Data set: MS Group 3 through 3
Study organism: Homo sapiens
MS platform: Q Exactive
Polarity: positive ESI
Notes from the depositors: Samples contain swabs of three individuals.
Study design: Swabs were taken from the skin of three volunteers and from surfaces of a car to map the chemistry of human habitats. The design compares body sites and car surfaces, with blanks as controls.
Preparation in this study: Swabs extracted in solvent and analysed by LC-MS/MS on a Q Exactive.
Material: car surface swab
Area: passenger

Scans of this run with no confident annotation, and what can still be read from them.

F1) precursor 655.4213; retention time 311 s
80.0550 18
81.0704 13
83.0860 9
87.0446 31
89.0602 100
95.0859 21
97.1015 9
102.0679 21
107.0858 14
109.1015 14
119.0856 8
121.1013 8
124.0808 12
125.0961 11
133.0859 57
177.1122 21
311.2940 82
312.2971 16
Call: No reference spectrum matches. Formula candidates: C39H59O8+, score 0.35. By mass alone: 95.0859 C7H11+, 89.0602 C4H9O2+, 87.0446 C4H7O2+. Possible markers: 89.0602 (polyethylene glycol unit).

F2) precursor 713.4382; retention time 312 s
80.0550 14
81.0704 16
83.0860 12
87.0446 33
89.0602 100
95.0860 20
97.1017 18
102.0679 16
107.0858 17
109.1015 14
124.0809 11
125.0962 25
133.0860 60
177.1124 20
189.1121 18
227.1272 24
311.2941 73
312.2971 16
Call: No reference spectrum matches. No confident formula. By mass alone: 95.0860 C7H11+, 89.0602 C4H9O2+, 87.0446 C4H7O2+. Possible markers: 89.0602 (polyethylene glycol unit).

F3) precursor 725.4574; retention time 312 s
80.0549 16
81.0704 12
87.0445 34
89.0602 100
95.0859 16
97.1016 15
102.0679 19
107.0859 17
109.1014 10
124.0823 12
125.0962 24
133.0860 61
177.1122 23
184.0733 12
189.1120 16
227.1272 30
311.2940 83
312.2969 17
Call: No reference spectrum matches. Formula candidates: C36H70O12P+, score 0.15. By mass alone: 107.0859 C8H11+, 89.0602 C4H9O2+, 87.0445 C4H7O2+. Possible markers: 89.0602 (polyethylene glycol unit).

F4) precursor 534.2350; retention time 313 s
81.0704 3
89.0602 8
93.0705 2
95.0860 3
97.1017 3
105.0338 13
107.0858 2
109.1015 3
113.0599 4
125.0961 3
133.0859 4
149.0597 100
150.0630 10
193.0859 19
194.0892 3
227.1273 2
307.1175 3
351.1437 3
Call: Peaks explained: 193.0859 C11H13O3+, 149.0597 C9H9O2+, 113.0599 C6H9O2+, 105.0338 C7H5O+, 89.0602 C4H9O2+. C27H36NO10+; most likely C27H32O10 as [M+NH4]+. No structure assigned. Likely class: Benzene and substituted derivatives.
Structure candidates for C27H32O10 [M+NH4]+, most likely first: O=C(CCCC(=O)OCCOCCOC(=O)c1ccccc1)OCCOCCOC(=O)c1ccccc1 (in silico) 17%; CC(CC(=O)OCCOCCOC(=O)c1ccccc1)C(=O)OCCOCCOC(=O)c1ccccc1 (in silico) 3%; not listed 80%

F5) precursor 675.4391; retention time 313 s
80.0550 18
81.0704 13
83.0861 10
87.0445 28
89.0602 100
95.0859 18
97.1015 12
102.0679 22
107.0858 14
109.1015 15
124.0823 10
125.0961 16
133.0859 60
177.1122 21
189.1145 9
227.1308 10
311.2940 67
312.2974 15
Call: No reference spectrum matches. No confident formula. By mass alone: 95.0859 C7H11+, 89.0602 C4H9O2+, 87.0445 C4H7O2+. Possible markers: 89.0602 (polyethylene glycol unit).

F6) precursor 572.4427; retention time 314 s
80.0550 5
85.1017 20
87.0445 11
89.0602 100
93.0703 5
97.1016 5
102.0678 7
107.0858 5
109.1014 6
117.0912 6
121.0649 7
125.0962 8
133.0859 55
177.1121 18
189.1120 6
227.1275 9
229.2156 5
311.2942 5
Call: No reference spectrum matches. No confident formula. By mass alone: 89.0602 C4H9O2+, 87.0445 C4H7O2+, 85.1017 C6H13+. Possible markers: 89.0602 (polyethylene glycol unit).

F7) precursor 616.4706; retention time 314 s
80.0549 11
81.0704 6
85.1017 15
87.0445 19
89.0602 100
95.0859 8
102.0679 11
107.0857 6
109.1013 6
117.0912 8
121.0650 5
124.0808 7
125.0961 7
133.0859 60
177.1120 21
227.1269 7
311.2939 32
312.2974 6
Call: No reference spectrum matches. No confident formula. By mass alone: 89.0602 C4H9O2+, 87.0445 C4H7O2+, 85.1017 C6H13+. Possible markers: 89.0602 (polyethylene glycol unit).

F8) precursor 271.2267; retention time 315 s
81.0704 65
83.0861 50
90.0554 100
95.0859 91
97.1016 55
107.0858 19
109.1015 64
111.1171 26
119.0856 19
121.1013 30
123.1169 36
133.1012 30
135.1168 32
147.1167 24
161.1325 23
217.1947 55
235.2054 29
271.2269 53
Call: Main product ions: 217.1947 C16H25+, 109.1015 C8H13+, 97.1016 C7H13+, 95.0859 C7H11+, 83.0861 C6H11+, 81.0704 C6H9+. C16H31O3+; most likely C16H30O3 as [M+H]+. No structure assigned.

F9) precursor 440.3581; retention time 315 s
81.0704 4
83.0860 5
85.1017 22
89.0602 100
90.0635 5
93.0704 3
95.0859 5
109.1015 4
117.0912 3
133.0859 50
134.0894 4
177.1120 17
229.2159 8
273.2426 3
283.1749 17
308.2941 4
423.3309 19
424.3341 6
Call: Main product ions: 423.3309 C22H47O7+, 283.1749 C12H27O7+, 177.1120 C8H17O4+, 133.0859 C6H13O3+, 89.0602 C4H9O2+, 85.1017 C6H13+. Tentatively CCCCCCCCCCOCCOCCOCCOCCOCCOCCO or a related isomer (C22H46O7, [M+NH4]+). Likely class: Organooxygen compounds.
Structure candidates for C22H46O7 [M+NH4]+, most likely first: CCCCCCCCCCOCCOCCOCCOCCOCCOCCO 45%; CC(C)CCCCCCCOCCOCCOCCOCCOCCOCCO 6%; not listed 49%

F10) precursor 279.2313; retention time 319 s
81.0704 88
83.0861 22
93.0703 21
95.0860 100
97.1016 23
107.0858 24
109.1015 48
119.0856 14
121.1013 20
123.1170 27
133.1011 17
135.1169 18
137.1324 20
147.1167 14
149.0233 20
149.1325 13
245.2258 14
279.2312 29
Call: Main product ions: 95.0860 C7H11+, 81.0704 C6H9+. Probably FA 18:3, C18H30O2, as [M+H]+.

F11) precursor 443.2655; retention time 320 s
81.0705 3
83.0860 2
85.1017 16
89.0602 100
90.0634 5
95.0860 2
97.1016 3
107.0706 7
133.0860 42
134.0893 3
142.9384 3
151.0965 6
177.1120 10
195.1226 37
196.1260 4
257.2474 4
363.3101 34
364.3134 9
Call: Fragment formulas: 363.3101 C20H43O5+, 195.1226 C8H19O5+, 177.1120 C8H17O4+, 133.0860 C6H13O3+, 89.0602 C4H9O2+, 85.1017 C6H13+. Likely CCCCCCCCCCCCOCCOCCOCCOCCOS(=O)(=O)O or a close isomer (C20H42O8S, [M+H]+). Likely class: Organic sulfuric acids and derivatives.
Structure candidates for C20H42O8S [M+H]+, most likely first: CCCCCCCCCCCCOCCOCCOCCOCCOS(=O)(=O)O 73%; not listed 27%

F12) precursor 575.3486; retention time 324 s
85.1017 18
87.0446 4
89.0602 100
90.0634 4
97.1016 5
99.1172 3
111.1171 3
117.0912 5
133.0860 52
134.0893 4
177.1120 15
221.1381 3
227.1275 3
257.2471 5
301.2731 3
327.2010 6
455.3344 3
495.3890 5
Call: Fragments: 133.0860 C6H13O3+, 89.0602 C4H9O2+, 85.1017 C6H13+. Tentatively CCCCCCCCCCCCOCCOCCOCCOCCOCCOCCOCCOS(=O)(=O)O or a related isomer (C26H54O11S, [M+H]+). Likely class: Organic sulfuric acids and derivatives.
Structure candidates for C26H54O11S [M+H]+, most likely first: CCCCCCCCCCCCOCCOCCOCCOCCOCCOCCOCCOS(=O)(=O)O 60%; not listed 40%

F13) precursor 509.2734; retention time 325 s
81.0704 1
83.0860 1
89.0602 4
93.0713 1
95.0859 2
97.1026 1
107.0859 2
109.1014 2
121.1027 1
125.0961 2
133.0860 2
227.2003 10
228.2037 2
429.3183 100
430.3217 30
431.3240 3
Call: Main product ions: 429.3183 C22H46NaO6+, 227.2003 C14H27O2+. Tentatively C12-alkyl-5-ethoxy-sulfate, CCCCCCCCCCCCOCCOCCOCCOCCOCCOS(=O)(=O)O or a related isomer (C22H46O9S, [M+Na]+). Likely class: Organic sulfuric acids and derivatives.
Structure candidates for C22H46O9S [M+Na]+, most likely first: C12-alkyl-5-ethoxy-sulfate, CCCCCCCCCCCCOCCOCCOCCOCCOCCOS(=O)(=O)O 68%; not listed 32%

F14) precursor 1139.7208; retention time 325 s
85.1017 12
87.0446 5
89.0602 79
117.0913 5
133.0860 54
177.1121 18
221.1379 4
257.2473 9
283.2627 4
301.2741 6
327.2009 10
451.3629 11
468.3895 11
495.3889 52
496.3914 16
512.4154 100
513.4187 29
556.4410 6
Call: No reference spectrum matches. No confident formula. By mass alone: 89.0602 C4H9O2+, 87.0446 C4H7O2+, 85.1017 C6H13+. Possible markers: 89.0602 (polyethylene glycol unit).

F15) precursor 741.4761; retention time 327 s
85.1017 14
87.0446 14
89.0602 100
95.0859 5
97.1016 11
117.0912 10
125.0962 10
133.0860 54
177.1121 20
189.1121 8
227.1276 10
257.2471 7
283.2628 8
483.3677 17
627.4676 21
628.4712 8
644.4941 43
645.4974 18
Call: Best ion formula, uncertain: C32H73N2O14S+. Another ion of the same compound would help confirm this.

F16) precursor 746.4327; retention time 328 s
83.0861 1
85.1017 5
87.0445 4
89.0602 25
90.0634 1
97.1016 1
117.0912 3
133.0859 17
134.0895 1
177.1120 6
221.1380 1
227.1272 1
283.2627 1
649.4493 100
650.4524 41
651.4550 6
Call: Best ion formula, uncertain: C32H69NNaO14S+. Another ion of the same compound would help confirm this.

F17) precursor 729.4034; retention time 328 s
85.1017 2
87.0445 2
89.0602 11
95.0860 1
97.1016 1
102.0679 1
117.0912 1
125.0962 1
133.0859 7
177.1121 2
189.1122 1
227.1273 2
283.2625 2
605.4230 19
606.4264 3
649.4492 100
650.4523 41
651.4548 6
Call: Main product ions: 649.4492 C32H66NaO11+, 605.4230 C30H62NaO10+, 133.0859 C6H13O3+, 89.0602 C4H9O2+. Tentatively CCCCCCCCCCCCOCCOCCOCCOCCOCCOCCOCCOCCOCCOCCOS(=O)(=O)O or a related isomer (C32H66O14S, [M+Na]+).
Structure candidates for C32H66O14S [M+Na]+, most likely first: CCCCCCCCCCCCOCCOCCOCCOCCOCCOCCOCCOCCOCCOCCOS(=O)(=O)O 69%; not listed 31%

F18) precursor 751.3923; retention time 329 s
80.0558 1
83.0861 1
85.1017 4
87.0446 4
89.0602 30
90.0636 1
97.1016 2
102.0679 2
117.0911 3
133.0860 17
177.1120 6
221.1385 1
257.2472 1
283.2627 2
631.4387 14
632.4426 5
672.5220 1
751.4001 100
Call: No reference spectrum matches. No confident formula. By mass alone: 89.0602 C4H9O2+, 87.0446 C4H7O2+, 85.1017 C6H13+. Possible markers: 89.0602 (polyethylene glycol unit).

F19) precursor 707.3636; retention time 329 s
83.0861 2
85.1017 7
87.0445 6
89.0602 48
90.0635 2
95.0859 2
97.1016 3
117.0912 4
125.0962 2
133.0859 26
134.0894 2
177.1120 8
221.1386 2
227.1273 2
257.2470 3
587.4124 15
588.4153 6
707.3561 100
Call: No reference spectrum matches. No confident formula. By mass alone: 89.0602 C4H9O2+, 87.0445 C4H7O2+, 85.1017 C6H13+. Possible markers: 89.0602 (polyethylene glycol unit).

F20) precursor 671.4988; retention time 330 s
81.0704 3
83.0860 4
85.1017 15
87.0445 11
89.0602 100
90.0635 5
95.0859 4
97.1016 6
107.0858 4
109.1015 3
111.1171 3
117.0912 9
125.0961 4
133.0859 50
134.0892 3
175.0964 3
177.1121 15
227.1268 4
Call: Assigned ions: 177.1121 C8H17O4+, 133.0859 C6H13O3+, 89.0602 C4H9O2+, 85.1017 C6H13+. Best ion formula, uncertain: C34H71O12+. Likely class: Organooxygen compounds.

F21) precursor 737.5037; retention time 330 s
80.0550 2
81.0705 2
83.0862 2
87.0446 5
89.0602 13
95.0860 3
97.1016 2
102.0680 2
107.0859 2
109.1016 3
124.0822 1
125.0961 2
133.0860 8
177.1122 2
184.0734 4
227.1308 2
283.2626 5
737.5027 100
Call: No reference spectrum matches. No confident formula. By mass alone: 95.0860 C7H11+, 89.0602 C4H9O2+, 87.0446 C4H7O2+. Possible markers: 89.0602 (polyethylene glycol unit).

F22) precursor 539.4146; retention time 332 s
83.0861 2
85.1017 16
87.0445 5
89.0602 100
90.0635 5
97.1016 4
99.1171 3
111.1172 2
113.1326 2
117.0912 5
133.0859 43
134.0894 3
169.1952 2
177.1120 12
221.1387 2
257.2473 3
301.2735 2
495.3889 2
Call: Main product ions: 133.0859 C6H13O3+, 89.0602 C4H9O2+, 85.1017 C6H13+. Likely Octaethylene glycol monododecyl ether, CCCCCCCCCCCCOCCOCCOCCOCCOCCOCCOCCOCCO or a close isomer (C28H58O9, [M+H]+). Likely class: Organooxygen compounds.
Structure candidates for C28H58O9 [M+H]+, most likely first: Octaethylene glycol monododecyl ether, CCCCCCCCCCCCOCCOCCOCCOCCOCCOCCOCCOCCO 76%; not listed 24%

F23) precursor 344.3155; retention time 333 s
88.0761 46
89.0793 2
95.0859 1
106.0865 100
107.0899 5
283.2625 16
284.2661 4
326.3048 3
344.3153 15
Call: Assigned ions: 106.0865 C4H12NO2+, 88.0761 C4H10NO+. Likely N,N-bis(2-hydroxyethyl)hexadecanamide, CCCCCCCCCCCCCCCC(=O)N(CCO)CCO or a close isomer (C20H41NO3, [M+H]+). Likely class: Fatty Acyls.
Structure candidates for C20H41NO3 [M+H]+, most likely first: N,N-bis(2-hydroxyethyl)hexadecanamide, CCCCCCCCCCCCCCCC(=O)N(CCO)CCO 78%; not listed 22%

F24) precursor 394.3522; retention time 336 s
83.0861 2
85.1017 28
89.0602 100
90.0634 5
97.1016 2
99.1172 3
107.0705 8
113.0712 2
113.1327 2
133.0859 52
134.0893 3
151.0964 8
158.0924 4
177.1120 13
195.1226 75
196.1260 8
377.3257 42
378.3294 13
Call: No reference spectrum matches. No confident formula. Precursor loses NH3 to 377.3257. By mass alone: 107.0705 C4H11O3+, 89.0602 C4H9O2+, 85.1017 C6H13+. Possible markers: 89.0602 (polyethylene glycol unit).

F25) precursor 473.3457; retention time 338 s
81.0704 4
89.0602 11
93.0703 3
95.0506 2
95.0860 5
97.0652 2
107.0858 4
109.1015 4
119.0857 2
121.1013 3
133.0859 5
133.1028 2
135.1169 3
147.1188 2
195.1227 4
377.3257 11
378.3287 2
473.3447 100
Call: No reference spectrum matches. Formula candidates: C26H49O7+, score 0.27. By mass alone: 109.1015 C8H13+, 95.0860 C7H11+, 89.0602 C4H9O2+. Possible markers: 89.0602 (polyethylene glycol unit).
